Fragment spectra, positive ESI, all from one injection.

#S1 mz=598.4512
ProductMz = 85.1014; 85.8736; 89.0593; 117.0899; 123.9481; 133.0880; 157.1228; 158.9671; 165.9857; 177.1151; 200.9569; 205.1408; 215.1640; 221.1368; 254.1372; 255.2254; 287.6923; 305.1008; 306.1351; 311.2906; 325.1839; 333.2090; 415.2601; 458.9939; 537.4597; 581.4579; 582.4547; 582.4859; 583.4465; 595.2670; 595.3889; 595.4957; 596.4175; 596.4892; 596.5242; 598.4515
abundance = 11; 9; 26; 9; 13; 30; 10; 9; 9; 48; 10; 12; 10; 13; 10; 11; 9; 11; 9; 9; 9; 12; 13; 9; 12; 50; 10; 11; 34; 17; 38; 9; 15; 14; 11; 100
By mass alone: 157.1228 C9H17O2+, 89.0593 C4H9O2+, 85.1014 C6H13+. Elutes at 10.2 min.

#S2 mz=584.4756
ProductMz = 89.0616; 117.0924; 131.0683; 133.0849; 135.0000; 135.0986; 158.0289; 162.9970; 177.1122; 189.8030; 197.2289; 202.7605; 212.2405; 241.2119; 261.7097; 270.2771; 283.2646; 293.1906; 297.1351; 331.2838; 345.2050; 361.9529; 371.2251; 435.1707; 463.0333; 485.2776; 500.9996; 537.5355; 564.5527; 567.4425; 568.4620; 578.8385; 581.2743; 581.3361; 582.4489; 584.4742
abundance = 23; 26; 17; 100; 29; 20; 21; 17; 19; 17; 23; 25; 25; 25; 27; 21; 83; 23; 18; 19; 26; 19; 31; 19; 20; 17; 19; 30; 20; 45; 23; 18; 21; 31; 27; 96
Best ion formula, uncertain: C30H66NO9+. Elutes at 10.3 min.

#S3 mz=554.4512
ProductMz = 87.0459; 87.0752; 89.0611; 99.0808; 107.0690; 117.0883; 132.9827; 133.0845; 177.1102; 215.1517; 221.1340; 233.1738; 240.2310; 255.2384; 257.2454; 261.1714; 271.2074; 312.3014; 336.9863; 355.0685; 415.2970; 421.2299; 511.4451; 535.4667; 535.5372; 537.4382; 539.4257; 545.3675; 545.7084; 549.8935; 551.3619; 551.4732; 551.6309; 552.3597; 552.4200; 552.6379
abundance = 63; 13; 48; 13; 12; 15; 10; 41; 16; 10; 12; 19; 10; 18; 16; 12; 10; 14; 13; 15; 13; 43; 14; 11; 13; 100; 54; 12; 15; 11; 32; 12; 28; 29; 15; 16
Neutral losses: HNCO to 511.4451. By mass alone: 107.0690 C4H11O3+, 99.0808 C6H11O+. Elutes at 10.3 min.

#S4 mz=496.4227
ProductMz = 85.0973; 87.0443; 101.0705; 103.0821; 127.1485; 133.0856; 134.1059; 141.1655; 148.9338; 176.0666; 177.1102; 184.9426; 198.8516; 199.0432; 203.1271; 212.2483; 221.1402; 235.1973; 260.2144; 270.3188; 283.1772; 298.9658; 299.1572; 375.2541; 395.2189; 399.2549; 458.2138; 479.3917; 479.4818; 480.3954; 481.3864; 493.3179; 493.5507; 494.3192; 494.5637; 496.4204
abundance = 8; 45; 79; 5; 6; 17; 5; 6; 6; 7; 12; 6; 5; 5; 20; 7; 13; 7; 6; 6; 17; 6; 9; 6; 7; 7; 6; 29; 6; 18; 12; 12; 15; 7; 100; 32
By mass alone: 127.1485 C9H19+, 101.0705 C4H9N2O+, 87.0443 C4H7O2+. Elutes at 10.3 min.

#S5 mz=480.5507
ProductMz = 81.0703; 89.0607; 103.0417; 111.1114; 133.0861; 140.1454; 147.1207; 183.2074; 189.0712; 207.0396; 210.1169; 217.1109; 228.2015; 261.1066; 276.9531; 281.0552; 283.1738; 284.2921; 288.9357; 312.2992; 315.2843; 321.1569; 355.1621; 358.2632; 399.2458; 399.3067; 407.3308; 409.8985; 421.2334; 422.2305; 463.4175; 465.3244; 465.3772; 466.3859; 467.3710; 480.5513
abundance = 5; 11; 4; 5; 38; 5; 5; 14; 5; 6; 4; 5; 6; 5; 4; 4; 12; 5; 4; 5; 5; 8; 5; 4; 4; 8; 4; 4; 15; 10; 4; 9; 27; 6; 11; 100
By mass alone: 133.0861 C6H13O3+, 81.0703 C6H9+. Elutes at 10.3 min.

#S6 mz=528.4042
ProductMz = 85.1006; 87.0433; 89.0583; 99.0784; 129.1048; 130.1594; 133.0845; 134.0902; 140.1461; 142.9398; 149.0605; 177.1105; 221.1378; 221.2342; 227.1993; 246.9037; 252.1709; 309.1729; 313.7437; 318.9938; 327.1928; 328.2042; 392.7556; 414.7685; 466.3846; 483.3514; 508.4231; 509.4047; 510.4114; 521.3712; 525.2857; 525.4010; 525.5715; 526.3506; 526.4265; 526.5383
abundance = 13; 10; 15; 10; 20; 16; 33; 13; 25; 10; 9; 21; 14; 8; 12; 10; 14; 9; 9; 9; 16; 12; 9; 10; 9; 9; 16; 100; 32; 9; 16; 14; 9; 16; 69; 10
By mass alone: 130.1594 C8H20N+, 87.0433 C4H7O2+, 85.1006 C6H13+. Elutes at 10.3 min.

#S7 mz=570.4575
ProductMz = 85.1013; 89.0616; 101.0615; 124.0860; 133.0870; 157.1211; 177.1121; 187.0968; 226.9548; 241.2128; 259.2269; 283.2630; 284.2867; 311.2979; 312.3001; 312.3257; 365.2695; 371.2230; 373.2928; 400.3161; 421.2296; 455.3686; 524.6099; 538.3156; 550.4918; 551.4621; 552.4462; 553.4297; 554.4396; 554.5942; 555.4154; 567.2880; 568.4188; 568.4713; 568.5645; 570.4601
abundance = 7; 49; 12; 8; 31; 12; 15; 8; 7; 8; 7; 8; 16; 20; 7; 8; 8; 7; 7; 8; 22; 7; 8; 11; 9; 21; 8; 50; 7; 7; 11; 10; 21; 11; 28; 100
Best ion formula, uncertain: C29H64NO9+. Elutes at 10.4 min.

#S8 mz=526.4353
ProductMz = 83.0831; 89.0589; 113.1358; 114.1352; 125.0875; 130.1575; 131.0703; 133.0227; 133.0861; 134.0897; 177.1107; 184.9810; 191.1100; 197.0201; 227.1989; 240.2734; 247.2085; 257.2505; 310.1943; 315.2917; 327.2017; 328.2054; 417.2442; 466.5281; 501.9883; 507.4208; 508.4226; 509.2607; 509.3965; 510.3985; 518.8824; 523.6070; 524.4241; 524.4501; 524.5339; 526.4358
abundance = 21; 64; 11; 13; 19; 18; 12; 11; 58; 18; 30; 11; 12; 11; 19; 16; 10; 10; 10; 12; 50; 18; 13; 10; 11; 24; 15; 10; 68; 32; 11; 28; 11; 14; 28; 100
Neutral losses: H2O to 508.4226. By mass alone: 133.0861 C6H13O3+, 131.0703 C6H11O3+, 89.0589 C4H9O2+. Elutes at 10.4 min.

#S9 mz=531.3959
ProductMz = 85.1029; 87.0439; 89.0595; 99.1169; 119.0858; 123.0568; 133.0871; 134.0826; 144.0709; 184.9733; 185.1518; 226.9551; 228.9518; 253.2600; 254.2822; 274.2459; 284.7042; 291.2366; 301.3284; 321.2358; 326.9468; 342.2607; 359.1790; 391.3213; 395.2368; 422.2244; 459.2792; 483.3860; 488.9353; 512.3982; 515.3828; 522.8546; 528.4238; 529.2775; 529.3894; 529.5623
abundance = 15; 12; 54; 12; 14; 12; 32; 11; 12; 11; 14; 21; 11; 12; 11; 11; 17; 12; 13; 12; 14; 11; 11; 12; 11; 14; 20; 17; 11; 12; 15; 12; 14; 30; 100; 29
By mass alone: 119.0858 C9H11+, 99.1169 C7H15+, 89.0595 C4H9O2+, 87.0439 C4H7O2+. Elutes at 10.4 min.

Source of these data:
Acquired on: maXis
Study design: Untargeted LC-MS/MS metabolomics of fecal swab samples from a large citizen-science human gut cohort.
Run type: blank
Project: AmericanGut3K dataset
